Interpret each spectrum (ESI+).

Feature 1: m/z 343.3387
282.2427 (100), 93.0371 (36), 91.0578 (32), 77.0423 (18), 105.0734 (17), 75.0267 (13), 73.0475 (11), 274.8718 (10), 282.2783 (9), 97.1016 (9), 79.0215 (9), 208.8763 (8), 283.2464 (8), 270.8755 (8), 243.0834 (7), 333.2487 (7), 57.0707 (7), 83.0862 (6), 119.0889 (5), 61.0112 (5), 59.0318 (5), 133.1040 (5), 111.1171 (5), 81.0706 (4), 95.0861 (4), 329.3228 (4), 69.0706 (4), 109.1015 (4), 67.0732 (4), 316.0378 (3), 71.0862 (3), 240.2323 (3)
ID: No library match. No formula scored well. Low-mass fragments fit 97.1016 C7H13+, 83.0862 C6H11+. tR 2722 s.

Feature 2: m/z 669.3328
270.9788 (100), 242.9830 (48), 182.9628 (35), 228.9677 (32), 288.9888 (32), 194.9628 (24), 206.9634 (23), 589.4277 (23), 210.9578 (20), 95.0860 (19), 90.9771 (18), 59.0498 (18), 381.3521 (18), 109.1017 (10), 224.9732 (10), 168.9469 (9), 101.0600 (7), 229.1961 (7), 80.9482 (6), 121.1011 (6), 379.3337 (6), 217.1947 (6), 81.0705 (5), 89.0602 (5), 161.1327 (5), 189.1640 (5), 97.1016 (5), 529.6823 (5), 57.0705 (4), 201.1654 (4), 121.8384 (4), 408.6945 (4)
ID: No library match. No formula scored well. Low-mass fragments fit 161.1327 C12H17+, 121.1011 C9H13+, 109.1017 C8H13+, 101.0600 C5H9O2+, 95.0860 C7H11+, 89.0602 C4H9O2+, 81.0705 C6H9+, 59.0498 C3H7O+. tR 2720 s.

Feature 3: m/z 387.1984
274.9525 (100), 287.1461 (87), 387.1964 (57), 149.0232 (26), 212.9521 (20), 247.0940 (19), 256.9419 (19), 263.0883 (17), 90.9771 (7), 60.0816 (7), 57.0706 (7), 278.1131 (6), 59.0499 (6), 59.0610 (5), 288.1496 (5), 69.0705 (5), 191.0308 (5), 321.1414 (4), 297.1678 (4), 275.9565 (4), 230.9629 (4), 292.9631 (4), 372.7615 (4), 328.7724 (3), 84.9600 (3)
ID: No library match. No formula scored well. Low-mass fragments fit 59.0610 C2H7N2+, 57.0706 C4H9+. tR 2722 s.

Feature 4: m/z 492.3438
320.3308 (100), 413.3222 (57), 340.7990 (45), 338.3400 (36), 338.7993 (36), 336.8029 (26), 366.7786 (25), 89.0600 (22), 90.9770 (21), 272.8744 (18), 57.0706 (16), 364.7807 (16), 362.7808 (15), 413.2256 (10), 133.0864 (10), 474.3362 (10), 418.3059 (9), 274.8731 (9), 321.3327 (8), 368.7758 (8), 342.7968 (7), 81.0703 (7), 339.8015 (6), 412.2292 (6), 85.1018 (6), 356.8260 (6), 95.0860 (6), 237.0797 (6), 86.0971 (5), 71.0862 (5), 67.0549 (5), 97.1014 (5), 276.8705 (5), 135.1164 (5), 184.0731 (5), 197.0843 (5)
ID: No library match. No formula scored well. Low-mass fragments fit 133.0864 C6H13O3+, 95.0860 C7H11+, 89.0600 C4H9O2+, 86.0971 C5H12N+, 85.1018 C6H13+, 81.0703 C6H9+, 71.0862 C5H11+, 67.0549 C5H7+. Possible markers: 89.0600 (polyethylene glycol unit). tR 2719 s.

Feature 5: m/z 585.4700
585.4708 (100, precursor), 59.0499 (8, C3H7O+), 89.0601 (6), 90.9770 (3), 87.0444 (2, C4H7O2+), 101.0600 (2, C5H9O2+), 338.8521 (2), 354.8278 (2), 151.9236 (2), 310.7579 (1), 71.0857 (1, C5H11+), 75.9070 (1), 95.0511 (1)
ID: Ion formula probably C32H66NaO7+. Another ion of the same compound would help confirm this. (p = 0.73). tR 2721 s.

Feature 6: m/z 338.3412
300.8678 (100), 270.8755 (72), 83.0860 (69, C6H11+), 95.0859 (67, C7H11+), 97.1017 (66, C7H13+), 57.0707 (64, C4H9+), 135.1168 (58, C10H15+), 69.0705 (56, C5H9+), 60.0816 (52, C3H10N+), 109.1014 (49, C8H13+), 256.8779 (49), 81.0702 (41, C6H9+), 59.0498 (36, C3H7O+), 338.3419 (35, precursor), 71.0860 (34, C5H11+), 121.1012 (34, C9H13+), 101.0597 (31), 107.0859 (28, C8H11+), 111.1171 (28, C8H15+), 66.8910 (28), 278.2083 (27), 217.0842 (27), 66.8948 (26), 142.9384 (26), 277.1940 (26), 312.8363 (24), 298.8562 (23), 306.2409 (23), 111.0807 (23, C7H11O+), 128.1070 (21, C7H14NO+), 303.3052 (14, C22H39+), 149.1323 (14, C11H17+), 100.0758 (13, C5H10NO+), 282.8575 (13), 258.8777 (12), 125.0959 (12, C8H13O+)
ID: Composition C22H44NO+; not identified further. (p = 0.99). tR 2721 s.

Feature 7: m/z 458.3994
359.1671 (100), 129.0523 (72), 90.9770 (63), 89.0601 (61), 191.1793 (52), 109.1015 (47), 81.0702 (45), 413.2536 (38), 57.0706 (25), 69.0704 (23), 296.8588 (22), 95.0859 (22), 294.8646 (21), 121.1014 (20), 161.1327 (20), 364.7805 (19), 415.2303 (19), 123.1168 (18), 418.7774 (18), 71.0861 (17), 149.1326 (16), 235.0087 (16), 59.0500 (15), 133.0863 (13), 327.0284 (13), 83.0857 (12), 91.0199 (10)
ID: Ion formula probably C30H52NO2+. The call may need more than this one scan. tR 2715 s.

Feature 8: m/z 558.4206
59.0499 (100, C3H7O+), 117.0913 (37, C6H13O2+), 57.0341 (10, C3H5O+), 362.7815 (8), 89.0604 (5, C4H9O2+), 71.0859 (4, C5H11+), 175.1334 (4, C9H19O3+), 115.0756 (4), 90.9771 (3), 364.7776 (3)
ID: Tentatively PPG (9), CC(O)COC(C)COC(C)COC(C)COC(C)COC(C)COC(C)COC(C)COC(C)CO (C27H56O10, [M+NH4]+). Class: Organooxygen compounds. (p = 0.57). tR 2721 s.
Structure candidates for C27H56O10 [M+NH4]+, most likely first: PPG (9), CC(O)COC(C)COC(C)COC(C)COC(C)COC(C)COC(C)COC(C)COC(C)CO 57%; something else 43%

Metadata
Organism: Bathymodiolus childressi
Mass spectrometer: Q Exactive
Preparation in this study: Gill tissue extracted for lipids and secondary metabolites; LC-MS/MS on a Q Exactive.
Material: gill tissue
Dataset: Bathymodiolus comp
